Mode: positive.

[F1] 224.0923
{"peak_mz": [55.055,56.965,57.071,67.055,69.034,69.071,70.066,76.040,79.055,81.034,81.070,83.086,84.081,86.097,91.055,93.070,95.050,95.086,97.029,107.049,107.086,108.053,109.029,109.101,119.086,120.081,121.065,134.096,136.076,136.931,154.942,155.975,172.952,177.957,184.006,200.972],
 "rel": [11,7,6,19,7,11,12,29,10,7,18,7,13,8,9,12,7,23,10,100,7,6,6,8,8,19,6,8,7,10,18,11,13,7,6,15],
 "ann": ["C4H7+","","C4H9+","C5H7+","C4H5O+","C5H9+","C4H8N+","C2H6NO2+","C6H7+","C5H5O+","C6H9+","C6H11+","C5H10N+","","C7H7+ benzyl/tropylium","C7H9+","C6H7O+ (*c1ccc(O)cc1)","C7H11+","C5H5O2+","C7H7O+ hydroxybenzyl","C8H11+","","C6H5O2+","C8H13+","C9H11+","C8H10N+","C8H9O+ (*CCc1ccc(O)cc1)","C9H12N+ (loss of C2H2O4)","C8H10NO+ (loss of C3H4O3)","","","","","","",""]}
Likely 2-[3-(4-hydroxyphenyl)propanoylamino]acetic acid, O=C(O)CNC(=O)CCc1ccc(O)cc1 (C11H13NO4, [M+H]+). Observed at 96 s.
Chance of each structure for C11H13NO4 [M+H]+: 2-[3-(4-hydroxyphenyl)propanoylamino]acetic acid, O=C(O)CNC(=O)CCc1ccc(O)cc1 77% | something else 23%

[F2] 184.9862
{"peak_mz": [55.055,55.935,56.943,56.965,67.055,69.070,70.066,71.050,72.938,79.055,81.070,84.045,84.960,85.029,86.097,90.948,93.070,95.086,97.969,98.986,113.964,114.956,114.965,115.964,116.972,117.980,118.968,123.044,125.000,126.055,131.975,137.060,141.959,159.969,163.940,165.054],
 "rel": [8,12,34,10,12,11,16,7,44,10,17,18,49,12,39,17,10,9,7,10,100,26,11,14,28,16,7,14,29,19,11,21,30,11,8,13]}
Likely inorganic or metal-containing ion. Observed at 100 s.

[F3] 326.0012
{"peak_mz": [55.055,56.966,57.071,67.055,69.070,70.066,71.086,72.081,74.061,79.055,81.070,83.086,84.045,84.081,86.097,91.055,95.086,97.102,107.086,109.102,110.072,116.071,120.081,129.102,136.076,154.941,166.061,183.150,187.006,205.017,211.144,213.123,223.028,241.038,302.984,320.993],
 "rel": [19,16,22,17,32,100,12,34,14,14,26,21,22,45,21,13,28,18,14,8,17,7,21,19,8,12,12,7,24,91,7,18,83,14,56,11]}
Low-mass fragments fit 120.081 C8H10N+, 116.071 C5H10NO2+, 110.072 C5H8N3+, 109.102 C8H13+, 107.086 C8H11+, 97.102 C7H13+, 95.086 C7H11+, 91.055 C7H7+, 86.097 C5H12N+, 84.081 C5H10N+, 84.045 C4H6NO+, 83.086 C6H11+, 81.070 C6H9+, 79.055 C6H7+, 74.061 C3H8NO+, 72.081 C4H10N+, 71.086 C5H11+, 70.066 C4H8N+, 69.070 C5H9+, 67.055 C5H7+, 57.071 C4H9+, 55.055 C4H7+. Commonly read as 120.081 (phenylalanine immonium), 110.072 (histidine immonium), 86.097 (leucine or isoleucine immonium), though other structures fit. Formula: undetermined. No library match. Observed at 111 s.

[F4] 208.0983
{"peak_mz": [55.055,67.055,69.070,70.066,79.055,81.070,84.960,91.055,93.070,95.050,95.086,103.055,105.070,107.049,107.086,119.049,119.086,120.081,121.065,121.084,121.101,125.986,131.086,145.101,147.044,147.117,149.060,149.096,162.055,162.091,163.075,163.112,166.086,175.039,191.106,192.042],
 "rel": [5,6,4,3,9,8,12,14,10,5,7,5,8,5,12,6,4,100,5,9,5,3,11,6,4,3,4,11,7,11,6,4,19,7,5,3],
 "ann": ["C4H7+","C5H7+","C5H9+","","C6H7+","C6H9+","","C7H7+","C7H9+","C6H7O+","C7H11+","C8H7+","C8H9+","C7H7O+","C8H11+","C8H7O+ (loss of C3H7NO2)","C9H11+ (loss of C2H3NO3)","C8H10N+ (loss of C3H4O3)","C8H9O+ (loss of C3H5NO2)","","C9H13+ (loss of C2HNO3)","","C10H11+ (loss of CH3NO3)","","C9H7O2+ (loss of C2H7NO)","","C9H9O2+ (loss of C2H5NO)","C10H13O+ (loss of CHNO2)","C9H8NO2+ (loss of C2H6O)","C10H12NO+ (loss of CH2O2)","C10H11O2+ (loss of CH3NO)","","C9H12NO2+ (loss of C2H2O)","","",""]}
Tentatively N-acetylphenylalanine, CC(=O)NC(Cc1ccccc1)C(=O)O (C11H13NO3, [M+H]+). Likely class: Carboxylic acids and derivatives. Observed at 141 s.
Chance of each structure for C11H13NO3 [M+H]+: N-acetylphenylalanine, CC(=O)NC(Cc1ccccc1)C(=O)O 62% | something else 38%

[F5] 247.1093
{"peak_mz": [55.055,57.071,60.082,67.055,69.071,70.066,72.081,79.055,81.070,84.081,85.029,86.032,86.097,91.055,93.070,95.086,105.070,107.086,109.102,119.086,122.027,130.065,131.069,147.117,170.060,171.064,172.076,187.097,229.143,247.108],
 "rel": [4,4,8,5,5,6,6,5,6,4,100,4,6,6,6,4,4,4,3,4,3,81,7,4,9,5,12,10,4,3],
 "ann": ["","","C3H10N+","C5H7+","C5H9+","C4H8N+","C4H10N+","C6H7+","C6H9+","C5H10N+","C4H5O2+","","","C7H7+","C7H9+","C7H11+","","","","","","C9H8N+","","C11H15+ (loss of C2N2O3)","C11H8NO+ (loss of C2H7NO2)","","C11H10NO+ (loss of C2H5NO2)","","","precursor"]}
Ion C13H15N2O3+, likely [M+H]+ of C13H14N2O3; structure open. Observed at 145 s.

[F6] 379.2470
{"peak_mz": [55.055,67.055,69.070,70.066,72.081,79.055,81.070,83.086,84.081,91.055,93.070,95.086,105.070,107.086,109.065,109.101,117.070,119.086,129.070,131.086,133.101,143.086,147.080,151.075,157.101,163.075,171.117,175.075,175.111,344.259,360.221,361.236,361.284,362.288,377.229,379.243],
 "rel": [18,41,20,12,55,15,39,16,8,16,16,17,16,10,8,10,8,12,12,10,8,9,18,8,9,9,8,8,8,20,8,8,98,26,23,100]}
Low-mass fragments fit 171.117 C13H15+, 157.101 C12H13+, 143.086 C11H11+, 133.101 C10H13+, 131.086 C10H11+, 129.070 C10H9+, 119.086 C9H11+, 117.070 C9H9+, 109.101 C8H13+, 107.086 C8H11+, 105.070 C8H9+, 95.086 C7H11+, 93.070 C7H9+, 91.055 C7H7+, 84.081 C5H10N+, 83.086 C6H11+, 81.070 C6H9+, 79.055 C6H7+, 72.081 C4H10N+, 70.066 C4H8N+, 69.070 C5H9+, 67.055 C5H7+, 55.055 C4H7+. Commonly read as 91.055 (benzyl or tropylium), though other structures fit. Formula: undetermined. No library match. Observed at 157 s.

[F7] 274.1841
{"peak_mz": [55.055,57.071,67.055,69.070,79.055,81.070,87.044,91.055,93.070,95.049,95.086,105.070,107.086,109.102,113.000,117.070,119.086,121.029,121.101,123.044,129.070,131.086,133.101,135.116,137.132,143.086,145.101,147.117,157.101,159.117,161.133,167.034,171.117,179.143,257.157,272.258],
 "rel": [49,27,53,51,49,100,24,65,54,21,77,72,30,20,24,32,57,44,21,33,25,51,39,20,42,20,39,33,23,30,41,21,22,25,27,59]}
Candidate ion formulas, none certain: C14H28NO2S+ (95% of fragment height). If right, neutral C14H27NO2S, [M+H]+. If C14H28NO2S+: peaks explained: 257.157 C14H25O2S+, 179.143 C12H19O+, 161.133 C12H17+, 159.117 C12H15+, 147.117 C11H15+, 145.101 C11H13+, 143.086 C11H11+, 137.132 C10H17+, 135.116 C10H15+, 133.101 C10H13+, 131.086 C10H11+, 129.070 C10H9+, 123.044 C7H7O2+, 121.101 C9H13+, 119.086 C9H11+, 117.070 C9H9+, 109.102 C8H13+, 107.086 C8H11+, 105.070 C8H9+, 95.086 C7H11+, 95.049 C6H7O+, 93.070 C7H9+, 91.055 C7H7+, 87.044 C4H7O2+, 81.070 C6H9+, 79.055 C6H7+, 69.070 C5H9+, 67.055 C5H7+, 57.071 C4H9+, 55.055 C4H7+. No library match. Observed at 158 s.

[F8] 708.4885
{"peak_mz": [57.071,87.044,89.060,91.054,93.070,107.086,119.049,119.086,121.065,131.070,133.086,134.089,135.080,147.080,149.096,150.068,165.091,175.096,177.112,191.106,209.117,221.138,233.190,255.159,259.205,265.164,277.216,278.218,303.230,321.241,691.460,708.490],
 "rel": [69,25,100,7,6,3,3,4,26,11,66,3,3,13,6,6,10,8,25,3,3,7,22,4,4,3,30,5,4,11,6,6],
 "ann": ["C4H9+ (*C(C)(C)C)","C4H7O2+","C4H9O2+ (*CCOCCO)","C7H7+","C7H9+","","","C9H11+","C8H9O+","C6H11O3+","C6H13O3+ (*CCOCCOCCO)","","","C10H11O+","C10H13O+","","C10H13O2+","C8H15O4+","C8H17O4+ (*CCOCCOCCOCCO)","","","","C16H25O+ (*CCOc1ccc(C(C)(C)CC(C)(C)C)cc1)","","","","C18H29O2+ (*CCOCCOc1ccc(C(C)(C)CC(C)(C)C)cc1)","","","","","precursor"]}
Likely Octoxynol-11, CC(C)(C)CC(C)(C)c1ccc(OCCOCCOCCOCCOCCOCCOCCOCCOCCOCCOCCO)cc1 (C36H66O12, [M+NH4]+). Likely class: Benzene and substituted derivatives. Observed at 180 s.
Chance of each structure for C36H66O12 [M+NH4]+: Octoxynol-11, CC(C)(C)CC(C)(C)c1ccc(OCCOCCOCCOCCOCCOCCOCCOCCOCCOCCOCCO)cc1 74% | CCCCCCCCc1ccc(OCCOCCOCCOCCOCCOCCOCCOCCOCCOCCOCCO)cc1 3% | something else 23%

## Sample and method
Sample origin: Mus musculus
Mass spectrometer: Q Exactive Plus
Preparation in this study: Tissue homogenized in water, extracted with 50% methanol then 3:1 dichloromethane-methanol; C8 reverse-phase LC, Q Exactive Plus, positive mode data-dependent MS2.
Sample: material: large intestine tissue; health: acute Chagas disease (T. cruzi infected); time: 10 days of treatment; intestine segment position: C; treatment: carnitine
Study: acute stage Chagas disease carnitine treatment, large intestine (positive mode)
